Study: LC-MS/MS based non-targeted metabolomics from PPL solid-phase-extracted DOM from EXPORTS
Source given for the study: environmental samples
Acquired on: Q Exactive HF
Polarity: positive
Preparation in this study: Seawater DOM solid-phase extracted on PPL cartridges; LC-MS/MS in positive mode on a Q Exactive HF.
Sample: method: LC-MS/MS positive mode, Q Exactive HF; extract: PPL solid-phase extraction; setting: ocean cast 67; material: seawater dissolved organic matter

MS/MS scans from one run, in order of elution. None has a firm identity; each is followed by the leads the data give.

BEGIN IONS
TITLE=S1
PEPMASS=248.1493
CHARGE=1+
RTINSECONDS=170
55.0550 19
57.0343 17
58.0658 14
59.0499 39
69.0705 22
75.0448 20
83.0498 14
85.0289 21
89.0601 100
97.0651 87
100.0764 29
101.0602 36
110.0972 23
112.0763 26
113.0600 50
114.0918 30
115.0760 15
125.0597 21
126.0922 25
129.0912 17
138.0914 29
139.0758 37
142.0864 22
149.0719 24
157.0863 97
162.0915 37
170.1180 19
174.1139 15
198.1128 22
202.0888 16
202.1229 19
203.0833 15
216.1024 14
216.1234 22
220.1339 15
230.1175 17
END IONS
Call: Ion C11H22NO5+, likely [M+H]+ of C11H21NO5; structure open.
Assigned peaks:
  55.0550 = C4H7+
  57.0343 = C3H5O+
  58.0658 = C3H8N+
  59.0499 = C3H7O+
  69.0705 = C5H9+
  75.0448 = C3H7O2+
  83.0498 = C5H7O+
  85.0289 = C4H5O2+
  89.0601 = C4H9O2+
  97.0651 = C6H9O+
  100.0764 = C5H10NO+
  101.0602 = C5H9O2+
  110.0972 = C7H12N+
  112.0763 = C6H10NO+
  113.0600 = C6H9O2+
  114.0918 = C6H12NO+
  115.0760 = C6H11O2+
  125.0597 = C7H9O2+
  126.0922 = C7H12NO+
  129.0912 = C7H13O2+
  138.0914 = C8H12NO+
  139.0758 = C8H11O2+
  142.0864 = C7H12NO2+
  157.0863 = C8H13O3+ (C3H9NO2 lost)
  162.0915 = C10H12NO+ (CH10O4 lost)
  170.1180 = C9H16NO2+ (C2H6O3 lost)
  174.1139 = C8H16NO3+ (C3H6O2 lost)
  198.1128 = C10H16NO3+ (CH6O2 lost)
  216.1234 = C10H18NO4+ (CH4O lost)

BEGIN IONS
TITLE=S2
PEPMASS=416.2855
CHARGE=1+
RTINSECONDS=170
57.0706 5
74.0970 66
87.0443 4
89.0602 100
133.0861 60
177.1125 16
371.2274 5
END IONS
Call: Best ion formula, uncertain: C18H42NO9+.
Assigned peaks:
  57.0706 = C4H9+
  87.0443 = C4H7O2+
  89.0602 = C4H9O2+
  133.0861 = C6H13O3+
  177.1125 = C8H17O4+

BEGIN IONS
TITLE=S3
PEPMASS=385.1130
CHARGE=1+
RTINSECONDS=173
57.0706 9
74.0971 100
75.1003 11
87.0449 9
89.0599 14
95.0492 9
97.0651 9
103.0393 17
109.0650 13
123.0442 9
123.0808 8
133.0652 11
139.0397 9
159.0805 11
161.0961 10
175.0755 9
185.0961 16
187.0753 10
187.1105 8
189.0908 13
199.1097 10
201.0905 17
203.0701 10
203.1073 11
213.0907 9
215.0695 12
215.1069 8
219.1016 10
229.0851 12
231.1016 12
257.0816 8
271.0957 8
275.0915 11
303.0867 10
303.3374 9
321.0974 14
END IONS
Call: Best ion formula, uncertain: C17H21O10+. A better scan would help confirm this.
Assigned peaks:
  57.0706 = C4H9+
  87.0449 = C4H7O2+
  89.0599 = C4H9O2+
  95.0492 = C6H7O+
  97.0651 = C6H9O+
  103.0393 = C4H7O3+
  109.0650 = C7H9O+
  123.0442 = C7H7O2+
  123.0808 = C8H11O+
  133.0652 = C9H9O+
  139.0397 = C7H7O3+
  159.0805 = C11H11O+
  161.0961 = C11H13O+
  175.0755 = C11H11O2+
  185.0961 = C13H13O+
  187.0753 = C12H11O2+
  189.0908 = C12H13O2+
  203.0701 = C12H11O3+
  203.1073 = C13H15O2+
  215.1069 = C14H15O2+
  219.1016 = C13H15O3+
  231.1016 = C14H15O3+
  257.0816 = C15H13O4+
  275.0915 = C15H15O5+
  303.0867 = C16H15O6+ (CH6O4 lost)
  321.0974 = C16H17O7+ (CH2O2 + H2O lost)

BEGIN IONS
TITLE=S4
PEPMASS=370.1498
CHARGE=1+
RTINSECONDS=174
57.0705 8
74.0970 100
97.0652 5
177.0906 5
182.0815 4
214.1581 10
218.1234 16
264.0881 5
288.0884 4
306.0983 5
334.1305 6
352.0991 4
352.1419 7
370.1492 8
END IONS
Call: Best ion formula, uncertain: C17H24NO8+. A better scan would help confirm this.
Assigned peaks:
  57.0705 = C4H9+
  74.0970 = C4H12N+
  97.0652 = C6H9O+
  182.0815 = C9H12NO3+
  264.0881 = C13H14NO5+
  288.0884 = C15H14NO5+ (C2H10O3 lost)
  306.0983 = C15H16NO6+ (C2H8O2 lost)
  334.1305 = C17H20NO6+ (2 H2O lost)
  370.1492 = precursor

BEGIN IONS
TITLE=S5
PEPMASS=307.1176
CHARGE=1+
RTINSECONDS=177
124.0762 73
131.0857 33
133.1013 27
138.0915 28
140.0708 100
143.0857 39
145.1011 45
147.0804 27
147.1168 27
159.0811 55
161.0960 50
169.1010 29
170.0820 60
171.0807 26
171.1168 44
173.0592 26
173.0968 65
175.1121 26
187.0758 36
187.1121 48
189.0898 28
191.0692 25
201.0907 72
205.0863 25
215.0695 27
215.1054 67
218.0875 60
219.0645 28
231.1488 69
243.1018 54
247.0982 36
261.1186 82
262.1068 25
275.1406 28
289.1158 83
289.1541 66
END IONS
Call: Neutral losses: C2H4O2 to 247.0982, CH2O2 + H2O to 243.1018, C6H8O6 to 131.0857. By mass alone: 171.0807 C12H11O+, 170.0820 C8H12NO3+, 143.0857 C11H11+, 140.0708 C7H10NO2+, 138.0915 C8H12NO+, 133.1013 C10H13+, 131.0857 C10H11+, 124.0762 C7H10NO+.

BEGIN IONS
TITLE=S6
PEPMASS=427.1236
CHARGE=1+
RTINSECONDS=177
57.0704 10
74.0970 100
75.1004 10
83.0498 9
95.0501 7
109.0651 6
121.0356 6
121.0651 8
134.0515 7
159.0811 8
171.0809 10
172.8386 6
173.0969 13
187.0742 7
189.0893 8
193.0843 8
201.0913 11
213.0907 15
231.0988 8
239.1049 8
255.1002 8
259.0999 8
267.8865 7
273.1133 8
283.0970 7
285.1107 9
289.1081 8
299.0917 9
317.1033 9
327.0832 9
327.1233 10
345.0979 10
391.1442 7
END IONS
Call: By mass alone: 121.0651 C8H9O+, 109.0651 C7H9O+, 83.0498 C5H7O+, 74.0970 C4H12N+, 57.0704 C4H9+.

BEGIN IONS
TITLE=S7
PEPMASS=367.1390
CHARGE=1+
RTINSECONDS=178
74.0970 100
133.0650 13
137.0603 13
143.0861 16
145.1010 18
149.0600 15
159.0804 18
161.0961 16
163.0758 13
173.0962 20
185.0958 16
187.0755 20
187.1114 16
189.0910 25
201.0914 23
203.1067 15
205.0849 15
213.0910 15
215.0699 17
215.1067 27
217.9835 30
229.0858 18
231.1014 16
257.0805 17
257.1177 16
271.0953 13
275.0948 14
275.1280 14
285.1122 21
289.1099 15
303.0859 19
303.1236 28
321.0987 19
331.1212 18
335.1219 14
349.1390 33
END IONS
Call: Ion C18H23O8+, likely [M+H]+ of C18H22O8; structure open.
Assigned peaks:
  133.0650 = C9H9O+
  137.0603 = C8H9O2+
  143.0861 = C11H11+
  145.1010 = C11H13+
  149.0600 = C9H9O2+
  159.0804 = C11H11O+
  161.0961 = C11H13O+
  163.0758 = C10H11O2+
  173.0962 = C12H13O+
  185.0958 = C13H13O+
  187.0755 = C12H11O2+
  189.0910 = C12H13O2+
  201.0914 = C13H13O2+
  203.1067 = C13H15O2+
  213.0910 = C14H13O2+
  215.1067 = C14H15O2+
  229.0858 = C14H13O3+
  257.1177 = C16H17O3+
  275.1280 = C16H19O4+ (C2H4O4 lost)
  285.1122 = C17H17O4+ (CH6O4 lost)
  303.1236 = C17H19O5+ (CH2O2 + H2O lost)
  321.0987 = C16H17O7+ (C2H6O lost)

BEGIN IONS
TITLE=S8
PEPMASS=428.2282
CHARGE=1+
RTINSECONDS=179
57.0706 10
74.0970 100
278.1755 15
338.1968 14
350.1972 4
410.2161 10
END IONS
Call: Best ion formula, uncertain: C21H34NO8+.
Assigned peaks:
  57.0706 = C4H9+
  74.0970 = C4H12N+
  278.1755 = C16H24NO3+
  338.1968 = C18H28NO5+ (C3H6O3 lost)
  350.1972 = C19H28NO5+ (C2H6O3 lost)
